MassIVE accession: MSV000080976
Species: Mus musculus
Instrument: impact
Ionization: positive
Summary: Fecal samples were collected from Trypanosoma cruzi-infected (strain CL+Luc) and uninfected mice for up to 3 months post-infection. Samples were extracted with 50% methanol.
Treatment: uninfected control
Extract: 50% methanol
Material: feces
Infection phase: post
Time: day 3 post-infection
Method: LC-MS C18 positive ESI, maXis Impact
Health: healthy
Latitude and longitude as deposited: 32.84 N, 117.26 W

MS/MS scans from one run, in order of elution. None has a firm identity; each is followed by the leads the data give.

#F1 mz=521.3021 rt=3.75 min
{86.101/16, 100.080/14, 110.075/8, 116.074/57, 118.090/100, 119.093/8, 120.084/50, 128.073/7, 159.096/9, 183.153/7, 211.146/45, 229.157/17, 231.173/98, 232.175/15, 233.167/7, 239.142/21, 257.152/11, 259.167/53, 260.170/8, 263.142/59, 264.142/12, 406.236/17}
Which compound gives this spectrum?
Likely formula C26H40N4O7 ([M+H]+, ion C26H41N4O7+). This scan alone may not settle the call. (p = 0.88).
Assigned peaks: 406.236: C21H32N3O5+ | 264.142: C18H18NO+ | 259.167: C12H23N2O4+ | 257.152: C12H21N2O4+ | 239.142: C12H19N2O3+ | 231.173: C11H23N2O3+ | 229.157: C11H21N2O3+ | 211.146: C11H19N2O2+ | 128.073: C6H10NO2+

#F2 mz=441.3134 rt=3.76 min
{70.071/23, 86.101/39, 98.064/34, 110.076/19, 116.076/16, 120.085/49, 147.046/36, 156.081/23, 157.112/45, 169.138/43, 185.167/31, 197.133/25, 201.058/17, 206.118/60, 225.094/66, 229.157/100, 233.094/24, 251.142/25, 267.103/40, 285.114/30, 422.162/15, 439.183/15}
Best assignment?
Best ion formula, uncertain: C22H41N4O5+. This scan alone may not settle the call. (p = 0.69).
Assigned peaks: 251.142: C13H19N2O3+ | 233.094: C12H13N2O3+ | 229.157: C11H21N2O3+ | 225.094: C15H13O2+ | 206.118: C12H16NO2+ | 197.133: C15H17+ | 185.167: C10H21N2O+ | 156.081: C11H10N+ | 147.046: C9H7O2+

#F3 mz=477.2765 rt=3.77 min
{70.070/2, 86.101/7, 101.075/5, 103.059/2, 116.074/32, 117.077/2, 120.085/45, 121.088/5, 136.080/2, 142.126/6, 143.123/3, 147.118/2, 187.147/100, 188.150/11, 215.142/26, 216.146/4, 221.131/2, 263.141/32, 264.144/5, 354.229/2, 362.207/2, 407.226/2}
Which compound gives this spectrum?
Best ion formula, uncertain: C24H37N4O6+. This scan alone may not settle the call.
